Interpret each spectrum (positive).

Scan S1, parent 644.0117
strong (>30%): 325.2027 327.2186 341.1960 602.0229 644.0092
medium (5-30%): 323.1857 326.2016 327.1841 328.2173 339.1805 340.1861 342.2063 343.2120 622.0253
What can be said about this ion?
Reads as inorganic or metal-containing ion. A better scan would help confirm this. Confidence 0.78. tR 0.1 min.

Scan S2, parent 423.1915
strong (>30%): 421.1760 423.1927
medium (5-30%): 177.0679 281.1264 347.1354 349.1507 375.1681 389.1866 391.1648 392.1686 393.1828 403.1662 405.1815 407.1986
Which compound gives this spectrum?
Mass differences fit CH4O to 391.1648. Ion formula probably C24H27N2O5+. A better scan would help confirm this. tR 0.4 min.

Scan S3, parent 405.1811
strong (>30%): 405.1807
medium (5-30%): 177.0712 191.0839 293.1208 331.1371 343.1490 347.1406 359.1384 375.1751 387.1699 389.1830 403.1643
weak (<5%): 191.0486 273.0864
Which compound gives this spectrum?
Mass differences fit H2O to 387.1699, C2H6O to 359.1384. Ion formula probably C24H25N2O4+. A better scan would help confirm this. tR 0.4 min.

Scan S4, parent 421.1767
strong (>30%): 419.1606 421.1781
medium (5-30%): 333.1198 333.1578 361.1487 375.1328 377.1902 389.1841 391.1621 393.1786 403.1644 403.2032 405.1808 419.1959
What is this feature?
Mass differences fit H2O to 403.1644. Ion formula probably C24H25N2O5+. A better scan would help confirm this. tR 0.4 min.

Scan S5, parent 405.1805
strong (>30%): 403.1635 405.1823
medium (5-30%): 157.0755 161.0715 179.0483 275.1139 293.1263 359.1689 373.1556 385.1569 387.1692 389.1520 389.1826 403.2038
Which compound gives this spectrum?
Mass differences fit H2O to 387.1692. Ion formula probably C24H25N2O4+. A better scan would help confirm this. tR 0.4 min.

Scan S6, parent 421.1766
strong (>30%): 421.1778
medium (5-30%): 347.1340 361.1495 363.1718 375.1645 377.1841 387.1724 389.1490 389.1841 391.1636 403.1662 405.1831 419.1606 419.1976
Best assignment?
Mass differences fit H2O to 403.1662, CH4O to 389.1490. Ion formula probably C24H25N2O5+. A better scan would help confirm this. tR 0.4 min.

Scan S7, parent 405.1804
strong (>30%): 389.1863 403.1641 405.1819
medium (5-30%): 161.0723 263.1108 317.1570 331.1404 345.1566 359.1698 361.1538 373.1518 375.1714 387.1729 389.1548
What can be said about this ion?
Ion formula probably C24H25N2O4+. A better scan would help confirm this. tR 0.4 min.

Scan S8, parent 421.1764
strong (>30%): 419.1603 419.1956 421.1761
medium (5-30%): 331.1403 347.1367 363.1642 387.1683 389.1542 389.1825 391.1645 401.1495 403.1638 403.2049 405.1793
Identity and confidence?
Mass differences fit CH2O to 391.1645. Assigned ions: 403.1638 C24H23N2O4+, 391.1645 C23H23N2O4+. Ion formula probably C24H25N2O5+. tR 0.5 min.

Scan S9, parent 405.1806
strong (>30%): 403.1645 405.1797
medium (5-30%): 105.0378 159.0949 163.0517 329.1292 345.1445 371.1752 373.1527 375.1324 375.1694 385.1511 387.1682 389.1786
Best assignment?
Mass differences fit H2O to 387.1682, CH2O to 375.1694, CH4O to 373.1527. Ion formula probably C24H25N2O4+. A better scan would help confirm this. tR 0.5 min.

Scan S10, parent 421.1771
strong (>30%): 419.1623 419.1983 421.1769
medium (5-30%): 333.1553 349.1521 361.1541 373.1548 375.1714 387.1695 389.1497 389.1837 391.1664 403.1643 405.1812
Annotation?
Mass differences fit CH2O to 391.1664, CH4O to 389.1497, CH2O2 to 375.1714, C2H4O2 to 361.1541. Ion formula probably C24H25N2O5+. tR 0.5 min.

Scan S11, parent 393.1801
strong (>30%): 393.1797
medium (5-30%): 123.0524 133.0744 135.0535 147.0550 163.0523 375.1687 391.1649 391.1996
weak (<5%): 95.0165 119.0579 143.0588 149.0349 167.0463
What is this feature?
Mass differences fit H2O to 375.1687. No formula scored well. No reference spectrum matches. tR 0.5 min.

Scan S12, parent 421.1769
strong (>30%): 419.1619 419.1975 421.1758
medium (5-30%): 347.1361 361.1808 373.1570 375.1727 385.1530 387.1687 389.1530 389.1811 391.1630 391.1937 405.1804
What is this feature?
Ion formula probably C24H25N2O5+. A better scan would help confirm this. tR 0.5 min.

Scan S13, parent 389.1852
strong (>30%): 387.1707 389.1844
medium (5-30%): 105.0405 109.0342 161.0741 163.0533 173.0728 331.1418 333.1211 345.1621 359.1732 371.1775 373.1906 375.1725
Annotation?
Mass differences fit CH2O to 359.1732, C4H8 to 333.1211. No formula scored well. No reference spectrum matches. tR 0.5 min.

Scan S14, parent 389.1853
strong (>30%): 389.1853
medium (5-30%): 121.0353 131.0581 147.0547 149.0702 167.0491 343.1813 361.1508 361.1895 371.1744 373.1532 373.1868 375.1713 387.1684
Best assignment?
Mass differences fit H2O to 371.1744, CO to 361.1895. No formula scored well. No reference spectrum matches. tR 0.6 min.

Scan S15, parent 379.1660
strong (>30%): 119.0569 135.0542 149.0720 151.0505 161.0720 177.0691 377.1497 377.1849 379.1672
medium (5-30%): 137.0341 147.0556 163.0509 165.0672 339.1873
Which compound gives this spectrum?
Small ions: 137.0341 C6H5N2O2+. No formula scored well. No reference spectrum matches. tR 0.6 min.

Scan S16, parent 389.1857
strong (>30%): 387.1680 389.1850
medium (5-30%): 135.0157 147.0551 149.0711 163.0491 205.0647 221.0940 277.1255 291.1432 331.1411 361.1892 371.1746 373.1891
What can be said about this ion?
Mass differences fit H2O to 371.1746, CO to 361.1892. No formula scored well. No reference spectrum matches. tR 0.6 min.

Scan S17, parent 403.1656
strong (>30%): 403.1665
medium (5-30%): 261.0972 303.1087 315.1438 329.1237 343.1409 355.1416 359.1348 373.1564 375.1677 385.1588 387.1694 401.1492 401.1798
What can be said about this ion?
Ion formula probably C24H23N2O4+. tR 0.6 min.

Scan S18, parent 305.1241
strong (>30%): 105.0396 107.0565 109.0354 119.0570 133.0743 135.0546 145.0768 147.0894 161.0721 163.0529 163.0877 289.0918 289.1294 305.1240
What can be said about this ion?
No formula scored well. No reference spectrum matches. tR 0.6 min.

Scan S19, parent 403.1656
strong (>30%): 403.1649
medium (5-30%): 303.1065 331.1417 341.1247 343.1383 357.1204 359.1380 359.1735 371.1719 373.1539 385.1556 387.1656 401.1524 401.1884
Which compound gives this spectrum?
Mass differences fit CH2O to 373.1539. Ion formula probably C24H23N2O4+. This ion alone may not settle the call. tR 0.6 min.

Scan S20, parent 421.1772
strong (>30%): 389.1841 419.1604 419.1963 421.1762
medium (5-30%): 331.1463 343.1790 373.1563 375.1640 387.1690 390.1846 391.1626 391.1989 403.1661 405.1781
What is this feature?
Mass differences fit H2O to 403.1661. Ion formula probably C24H25N2O5+. A better scan would help confirm this. tR 0.7 min.

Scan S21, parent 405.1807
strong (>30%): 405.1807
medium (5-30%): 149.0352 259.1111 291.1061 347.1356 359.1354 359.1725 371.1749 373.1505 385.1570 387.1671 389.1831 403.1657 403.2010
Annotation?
Ion formula probably C24H25N2O4+. A better scan would help confirm this. tR 0.7 min.

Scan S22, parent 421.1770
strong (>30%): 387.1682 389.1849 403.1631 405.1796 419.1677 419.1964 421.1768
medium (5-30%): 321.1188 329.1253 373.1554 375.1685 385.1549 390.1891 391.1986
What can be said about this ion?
Mass differences fit 2 H2O to 385.1549. Ion formula probably C24H25N2O5+. A better scan would help confirm this. tR 0.7 min.

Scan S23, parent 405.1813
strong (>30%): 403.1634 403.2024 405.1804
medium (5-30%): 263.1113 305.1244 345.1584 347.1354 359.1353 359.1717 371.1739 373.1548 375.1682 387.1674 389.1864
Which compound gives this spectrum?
Mass differences fit CH4O to 373.1548, C2H4O2 to 345.1584. Ion formula probably C24H25N2O4+. A better scan would help confirm this. tR 0.8 min.

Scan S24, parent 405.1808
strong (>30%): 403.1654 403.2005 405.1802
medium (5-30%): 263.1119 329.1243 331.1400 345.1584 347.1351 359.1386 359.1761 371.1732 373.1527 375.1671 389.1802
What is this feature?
Mass differences fit CH4O to 373.1527, C2H6O to 359.1386, C2H4O2 to 345.1584. Ion formula probably C24H25N2O4+. A better scan would help confirm this. tR 0.8 min.

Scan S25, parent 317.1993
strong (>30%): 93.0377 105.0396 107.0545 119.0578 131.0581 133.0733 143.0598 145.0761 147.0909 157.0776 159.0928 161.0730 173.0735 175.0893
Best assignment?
Small ions: 145.0761 C9H9N2+, 143.0598 C9H7N2+. No formula scored well. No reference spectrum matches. tR 0.8 min.

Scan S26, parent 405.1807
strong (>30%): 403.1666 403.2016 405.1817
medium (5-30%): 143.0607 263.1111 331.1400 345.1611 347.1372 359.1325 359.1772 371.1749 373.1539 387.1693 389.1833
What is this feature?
Mass differences fit H2O to 387.1693, CH4O to 373.1539. Ion formula probably C24H25N2O4+. A better scan would help confirm this. tR 0.8 min.

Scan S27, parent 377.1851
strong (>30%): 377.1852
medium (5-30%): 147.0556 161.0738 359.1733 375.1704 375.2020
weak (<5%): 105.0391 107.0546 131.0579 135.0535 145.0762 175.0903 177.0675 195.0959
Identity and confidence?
Mass differences fit H2O to 359.1733. Small ions: 145.0762 C9H9N2+. No formula scored well. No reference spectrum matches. tR 0.8 min.

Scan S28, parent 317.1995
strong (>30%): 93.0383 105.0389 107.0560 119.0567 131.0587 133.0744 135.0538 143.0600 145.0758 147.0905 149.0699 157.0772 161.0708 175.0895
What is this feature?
Small ions: 145.0758 C9H9N2+, 143.0600 C9H7N2+. No formula scored well. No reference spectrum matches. tR 0.8 min.

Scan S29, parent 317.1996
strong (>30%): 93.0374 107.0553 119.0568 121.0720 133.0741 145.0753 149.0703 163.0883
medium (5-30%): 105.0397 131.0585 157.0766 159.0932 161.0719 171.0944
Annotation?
Small ions: 157.0766 C10H9N2+. No formula scored well. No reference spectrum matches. tR 0.9 min.

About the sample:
Mass spectrometer: maXis
Run details: run type: standard; extract: dichloromethane-methanol (1:1); method: C18 reverse phase, ESI positive, maXis
Dataset: Sarcophyton coral samples from Palau
